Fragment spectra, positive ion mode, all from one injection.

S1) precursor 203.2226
58.065(4) (C3H8N+)
70.065(5) (C4H8N+)
72.081(5) (C4H10N+)
84.081(12) (C5H10N+)
86.096(100) (C5H12N+)
112.112(35)
129.138(26) (C7H17N2+ (loss of C3H10N2))
132.102(35)
157.133(8)
203.223(4) (C10H27N4+ (precursor))
Call: Tentatively Spermine, NCCCNCCCCNCCCN (C10H26N4, [M+H]+). Likely class: Organonitrogen compounds. tR 36 s.
Ranked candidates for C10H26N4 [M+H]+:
Spermine, NCCCNCCCCNCCCN, p=0.61
something else, p=0.39

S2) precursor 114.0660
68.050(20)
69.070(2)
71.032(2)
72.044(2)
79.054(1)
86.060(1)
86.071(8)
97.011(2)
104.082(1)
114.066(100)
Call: Composition C4H8N3O+; not identified further. tR 37 s.

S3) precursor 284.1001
70.065(93) (C4H8N+)
84.081(10) (C5H10N+)
110.071(100) (C5H8N3+)
116.070(32) (C5H10NO2+)
141.102(27) (C7H13N2O+)
152.056(84)
156.076(14) (C6H10N3O2+)
169.097(30) (C8H13N2O2+)
187.107(9) (C8H15N2O3+ (loss of C2H4KNO))
284.100(15) (C10H19KN3O4+ (precursor))
Call: Best ion formula, uncertain: C10H19KN3O4+. This ion alone may not settle the call. tR 37 s.

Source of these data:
Organism: Mus musculus
Mass spectrometer: Q Exactive
Preparation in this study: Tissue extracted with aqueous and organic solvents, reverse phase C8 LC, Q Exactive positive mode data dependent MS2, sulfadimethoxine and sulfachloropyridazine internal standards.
Time: 89 days post infection
Material: small intestine tissue
Health: healthy
Treatment: uninfected control
Distance from anus: 50 cm
Method: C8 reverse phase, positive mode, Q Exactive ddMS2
Setting: duodenum
Dataset: Mice GIMap Small-Intestine Positive
Repository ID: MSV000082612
